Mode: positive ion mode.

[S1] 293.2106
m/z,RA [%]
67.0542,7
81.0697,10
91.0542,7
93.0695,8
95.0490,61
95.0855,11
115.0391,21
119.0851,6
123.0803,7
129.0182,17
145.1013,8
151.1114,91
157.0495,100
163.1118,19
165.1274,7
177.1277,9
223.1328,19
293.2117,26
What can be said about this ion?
Composition C18H29O3+; not identified further. (p = 0.93). RT 11.5 min.

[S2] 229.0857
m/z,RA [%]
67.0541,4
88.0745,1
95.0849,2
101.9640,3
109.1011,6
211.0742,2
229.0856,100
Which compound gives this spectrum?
Best ion formula, uncertain: C14H13O3+. RT 11.5 min.

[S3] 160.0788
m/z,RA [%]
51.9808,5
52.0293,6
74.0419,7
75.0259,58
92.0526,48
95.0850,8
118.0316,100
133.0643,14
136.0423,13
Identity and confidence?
Fragment formulas: 118.0316 C4H8NOS+, 95.0850 C7H11+, 92.0526 C3H10NS+, 75.0259 C3H7S+. Best ion formula, uncertain: C7H14NOS+. (p = 0.57). RT 11.5 min.

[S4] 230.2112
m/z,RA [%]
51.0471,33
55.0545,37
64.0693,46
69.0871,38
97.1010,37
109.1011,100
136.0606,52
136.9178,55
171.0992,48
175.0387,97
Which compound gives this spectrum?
Best ion formula, uncertain: C13H28NO2+. RT 11.6 min.

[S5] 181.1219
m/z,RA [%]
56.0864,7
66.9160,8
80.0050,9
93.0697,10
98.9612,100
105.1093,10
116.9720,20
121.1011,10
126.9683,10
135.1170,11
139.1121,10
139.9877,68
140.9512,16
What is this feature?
Best ion formula, uncertain: C11H17O2+. This spectrum alone may not be enough to confirm it. Much of the strong signal is not assigned to this ion. RT 11.6 min.

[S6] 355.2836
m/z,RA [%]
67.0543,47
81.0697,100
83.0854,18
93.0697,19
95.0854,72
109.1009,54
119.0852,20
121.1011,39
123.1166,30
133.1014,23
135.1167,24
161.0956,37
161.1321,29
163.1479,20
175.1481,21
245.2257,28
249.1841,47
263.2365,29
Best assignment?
Fragment formulas: 161.0956 C11H13O+, 121.1011 C9H13+, 109.1009 C8H13+, 95.0854 C7H11+, 81.0697 C6H9+, 67.0543 C5H7+. Likely formula C21H38O4 ([M+H]+, ion C21H39O4+). (p = 0.94). RT 11.7 min.

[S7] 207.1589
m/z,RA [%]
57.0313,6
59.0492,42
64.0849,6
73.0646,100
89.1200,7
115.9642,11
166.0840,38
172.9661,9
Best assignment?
Best ion formula, uncertain: C10H23O4+. This spectrum alone may not be enough to confirm it. (p = 0.84). RT 11.8 min.
Ranked candidates for C10H22O4 [M+H]+: COCC(C)OCC(C)OCC(C)O (7%) | 2-[2-(2-methoxypropoxy)propoxy]propan-1-ol, COC(C)COC(C)COC(C)CO (3%) | 3-[3-(3-methoxypropoxy)propoxy]propan-1-ol, COCCCOCCCOCCCO (3%) | none of these (87%)

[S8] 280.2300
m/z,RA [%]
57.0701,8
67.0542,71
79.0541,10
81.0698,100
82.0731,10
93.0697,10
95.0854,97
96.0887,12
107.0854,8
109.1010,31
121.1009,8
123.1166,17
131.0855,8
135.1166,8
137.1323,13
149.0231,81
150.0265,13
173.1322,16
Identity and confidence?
Fragments with one fitting formula: 79.0541 C6H7+, 67.0542 C5H7+, 57.0701 C4H9+. RT 11.8 min.

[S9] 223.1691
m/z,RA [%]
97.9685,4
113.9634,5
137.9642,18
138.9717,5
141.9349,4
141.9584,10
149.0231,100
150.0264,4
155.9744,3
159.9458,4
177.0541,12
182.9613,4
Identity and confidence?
Best ion formula, uncertain: C14H23O2+. This spectrum alone may not be enough to confirm it. Much of the strong signal is not assigned to this ion. RT 11.9 min.

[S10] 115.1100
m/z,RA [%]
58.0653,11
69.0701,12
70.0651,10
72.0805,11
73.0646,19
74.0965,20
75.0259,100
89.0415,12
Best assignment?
Fragments with one fitting formula: 74.0965 C4H12N+, 73.0646 C4H9O+, 72.0805 C4H10N+, 70.0651 C4H8N+, 69.0701 C5H9+, 58.0653 C3H8N+. RT 12.5 min.

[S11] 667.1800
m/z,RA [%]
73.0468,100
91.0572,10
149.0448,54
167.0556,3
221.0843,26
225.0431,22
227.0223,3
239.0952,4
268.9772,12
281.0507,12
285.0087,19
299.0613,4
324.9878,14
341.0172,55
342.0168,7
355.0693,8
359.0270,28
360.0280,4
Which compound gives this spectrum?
Reads as siloxane background ion. (p = 0.95). RT 12.6 min.

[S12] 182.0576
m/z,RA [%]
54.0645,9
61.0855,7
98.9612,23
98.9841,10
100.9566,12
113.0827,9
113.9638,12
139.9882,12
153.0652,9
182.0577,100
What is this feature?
Reads as inorganic or metal-containing ion. (p = 0.80). RT 12.8 min.

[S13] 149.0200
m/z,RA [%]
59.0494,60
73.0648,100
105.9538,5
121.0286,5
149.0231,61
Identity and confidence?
Not annotated. RT 12.9 min.

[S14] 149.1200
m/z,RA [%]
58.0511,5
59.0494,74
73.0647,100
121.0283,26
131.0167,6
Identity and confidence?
Unassigned. RT 13.2 min.

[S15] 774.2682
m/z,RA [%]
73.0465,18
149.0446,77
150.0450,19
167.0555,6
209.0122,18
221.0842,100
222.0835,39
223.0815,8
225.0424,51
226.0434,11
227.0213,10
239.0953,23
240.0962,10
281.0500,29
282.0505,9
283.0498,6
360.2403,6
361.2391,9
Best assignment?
Reads as siloxane background ion. (p = 0.95). RT 13.7 min.

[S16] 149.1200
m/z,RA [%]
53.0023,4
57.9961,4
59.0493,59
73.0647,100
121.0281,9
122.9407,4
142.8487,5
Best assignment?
Not annotated. RT 13.8 min.

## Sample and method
Organisms in the study include: Bacteria, Fungi
Mass spectrometer: Q Exactive Plus
Study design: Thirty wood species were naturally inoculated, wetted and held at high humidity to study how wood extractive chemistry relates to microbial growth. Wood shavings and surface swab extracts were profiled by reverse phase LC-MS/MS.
Method: reverse phase LC-MS/MS, Q Exactive Plus
Material: wood shavings extract
Extract: 50% methanol soak
Dataset: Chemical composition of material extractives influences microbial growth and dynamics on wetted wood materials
Keywords: metabolomics, built environment, wood
